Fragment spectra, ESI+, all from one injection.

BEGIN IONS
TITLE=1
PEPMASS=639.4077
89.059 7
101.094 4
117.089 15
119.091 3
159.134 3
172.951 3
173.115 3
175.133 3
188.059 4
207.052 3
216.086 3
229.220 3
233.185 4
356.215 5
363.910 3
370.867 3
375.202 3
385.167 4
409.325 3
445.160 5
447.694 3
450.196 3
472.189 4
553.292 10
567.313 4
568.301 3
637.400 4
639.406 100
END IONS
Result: Best ion formula, uncertain: C33H60NaO10+. A better scan would help confirm this. Retention time: 8.1 min.

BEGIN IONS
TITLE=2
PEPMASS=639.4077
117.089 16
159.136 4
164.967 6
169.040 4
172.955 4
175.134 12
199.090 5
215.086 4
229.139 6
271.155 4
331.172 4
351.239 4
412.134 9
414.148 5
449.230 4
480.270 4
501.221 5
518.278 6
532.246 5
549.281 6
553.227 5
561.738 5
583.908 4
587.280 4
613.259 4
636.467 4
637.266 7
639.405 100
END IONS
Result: Best ion formula, uncertain: C33H60NaO10+. A better scan would help confirm this. Retention time: 8.2 min.

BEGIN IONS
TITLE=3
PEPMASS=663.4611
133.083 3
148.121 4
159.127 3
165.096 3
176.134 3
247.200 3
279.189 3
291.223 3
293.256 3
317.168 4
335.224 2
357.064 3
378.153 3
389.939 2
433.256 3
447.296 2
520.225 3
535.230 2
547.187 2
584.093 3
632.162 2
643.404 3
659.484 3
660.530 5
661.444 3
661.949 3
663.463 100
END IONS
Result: Best ion formula, uncertain: C35H65O11+. What was isolated is the M+2 isotope of that ion. Retention time: 8.2 min.

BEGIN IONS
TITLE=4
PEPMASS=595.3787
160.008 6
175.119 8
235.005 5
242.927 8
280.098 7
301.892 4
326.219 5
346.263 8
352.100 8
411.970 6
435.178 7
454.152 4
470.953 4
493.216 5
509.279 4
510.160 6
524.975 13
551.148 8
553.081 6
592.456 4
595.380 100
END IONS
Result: Best ion formula, uncertain: C31H56NaO9+. This ion alone may not settle the call. Retention time: 8.2 min.

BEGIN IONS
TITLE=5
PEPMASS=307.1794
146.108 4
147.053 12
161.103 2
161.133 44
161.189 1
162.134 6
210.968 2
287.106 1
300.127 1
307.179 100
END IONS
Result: The ion is C20H23N2O+. A better scan would help confirm this. Estimated probability 0.98. Retention time: 8.2 min.

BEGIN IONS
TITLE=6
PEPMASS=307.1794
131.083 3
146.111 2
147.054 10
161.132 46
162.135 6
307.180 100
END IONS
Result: The ion is C20H23N2O+. A better scan would help confirm this. Estimated probability 0.98. Retention time: 8.2 min.

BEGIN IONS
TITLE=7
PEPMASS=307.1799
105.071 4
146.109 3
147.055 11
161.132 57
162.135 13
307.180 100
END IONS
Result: The ion is C20H23N2O+. A better scan would help confirm this. Estimated probability 0.98. Retention time: 8.3 min.

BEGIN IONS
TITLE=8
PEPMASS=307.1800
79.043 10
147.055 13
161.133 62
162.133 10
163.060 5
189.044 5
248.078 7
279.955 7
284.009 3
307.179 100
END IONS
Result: The ion is C20H23N2O+. A better scan would help confirm this. Estimated probability 0.98. Retention time: 8.3 min.

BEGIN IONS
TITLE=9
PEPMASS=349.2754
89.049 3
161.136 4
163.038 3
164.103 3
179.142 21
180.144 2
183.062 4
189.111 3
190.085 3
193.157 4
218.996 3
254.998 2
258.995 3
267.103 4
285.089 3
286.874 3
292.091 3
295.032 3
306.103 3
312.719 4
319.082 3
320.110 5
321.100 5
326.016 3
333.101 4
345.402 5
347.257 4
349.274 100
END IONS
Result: The ion is C22H37O3+. A better scan would help confirm this. Retention time: 8.3 min.

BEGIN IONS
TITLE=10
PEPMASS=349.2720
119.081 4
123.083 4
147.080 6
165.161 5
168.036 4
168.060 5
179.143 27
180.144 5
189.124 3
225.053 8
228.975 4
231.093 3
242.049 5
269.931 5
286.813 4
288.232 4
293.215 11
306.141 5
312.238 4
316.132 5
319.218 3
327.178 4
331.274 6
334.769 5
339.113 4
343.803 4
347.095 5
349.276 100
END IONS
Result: The ion is C22H37O3+. A better scan would help confirm this. Retention time: 8.3 min.

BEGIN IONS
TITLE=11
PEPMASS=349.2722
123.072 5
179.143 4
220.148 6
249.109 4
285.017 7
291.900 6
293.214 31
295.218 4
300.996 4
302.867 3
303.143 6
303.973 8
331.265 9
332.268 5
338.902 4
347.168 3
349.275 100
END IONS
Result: The ion is C22H37O3+. A better scan would help confirm this. Retention time: 8.3 min.

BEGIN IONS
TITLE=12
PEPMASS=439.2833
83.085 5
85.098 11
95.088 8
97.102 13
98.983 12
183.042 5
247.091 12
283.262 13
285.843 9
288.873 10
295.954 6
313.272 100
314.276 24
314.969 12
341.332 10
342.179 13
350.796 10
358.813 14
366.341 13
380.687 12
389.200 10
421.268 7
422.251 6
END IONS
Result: Main product ions: 421.268 C21H42O6P+, 313.272 C19H37O3+, 283.262 C18H35O2+, 98.983 H4O4P+, 97.102 C7H13+, 83.085 C6H11+. Tentatively CCCCCCCCCCCCCCCC(=O)OCC(O)COP(=O)(O)OCC or a related isomer (C21H43O7P, [M+H]+). Likely class: Glycerophospholipids. Estimated probability 0.66. Retention time: 8.4 min.
Chance of each structure for C21H43O7P [M+H]+: CCCCCCCCCCCCCCCC(=O)OCC(O)COP(=O)(O)OCC, p=0.66; none of these, p=0.34

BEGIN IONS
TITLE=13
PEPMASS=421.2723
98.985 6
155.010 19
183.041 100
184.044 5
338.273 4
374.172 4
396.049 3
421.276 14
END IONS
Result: Best ion formula, uncertain: C21H42O6P+. This ion alone may not settle the call. Estimated probability 0.76. Retention time: 8.5 min.

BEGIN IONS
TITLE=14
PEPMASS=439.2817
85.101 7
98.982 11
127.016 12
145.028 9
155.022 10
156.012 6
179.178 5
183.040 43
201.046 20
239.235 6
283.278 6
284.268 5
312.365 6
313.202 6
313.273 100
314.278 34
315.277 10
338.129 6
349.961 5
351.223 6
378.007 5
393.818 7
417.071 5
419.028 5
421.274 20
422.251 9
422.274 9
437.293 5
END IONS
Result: Peaks explained: 313.273 C19H37O3+, 239.235 C16H31O+, 183.040 C5H12O5P+, 145.028 C9H5O2+, 127.016 C2H8O4P+, 85.101 C6H13+. Tentatively CCCCCCCCCCCCCCCC(=O)OCC(O)COP(=O)(O)OCC or a related isomer (C21H43O7P, [M+H]+). Likely class: Glycerophospholipids. Estimated probability 0.56. Retention time: 8.5 min.
Chance of each structure for C21H43O7P [M+H]+: CCCCCCCCCCCCCCCC(=O)OCC(O)COP(=O)(O)OCC, p=0.56; CCCCCCCCCCCCCCCC(=O)OCC(O)COP(=O)(OC)OC, p=0.09; none of these, p=0.35

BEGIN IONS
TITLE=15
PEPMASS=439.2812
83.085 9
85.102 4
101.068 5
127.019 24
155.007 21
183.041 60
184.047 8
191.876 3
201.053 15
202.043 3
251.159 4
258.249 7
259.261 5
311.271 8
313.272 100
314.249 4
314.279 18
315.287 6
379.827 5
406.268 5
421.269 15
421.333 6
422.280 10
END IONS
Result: Neutral losses: H2O to 421.269. Peaks explained: 313.272 C19H37O3+, 183.041 C5H12O5P+. Tentatively CCCCCCCCCCCCCCCC(=O)OCC(O)COP(=O)(O)OCC or a related isomer (C21H43O7P, [M+H]+). Likely class: Glycerophospholipids. Estimated probability 0.64. Retention time: 8.6 min.
Chance of each structure for C21H43O7P [M+H]+: CCCCCCCCCCCCCCCC(=O)OCC(O)COP(=O)(O)OCC, p=0.64; CCCCCCCCCCCCCCCC(=O)OCC(O)COP(=O)(OC)OC, p=0.07; none of these, p=0.29

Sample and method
Sample origin: Citrus sinensis
Instrument: maXis 4G
Strain: Valencia orange
Material: leaf
Extract: ethanol
Title: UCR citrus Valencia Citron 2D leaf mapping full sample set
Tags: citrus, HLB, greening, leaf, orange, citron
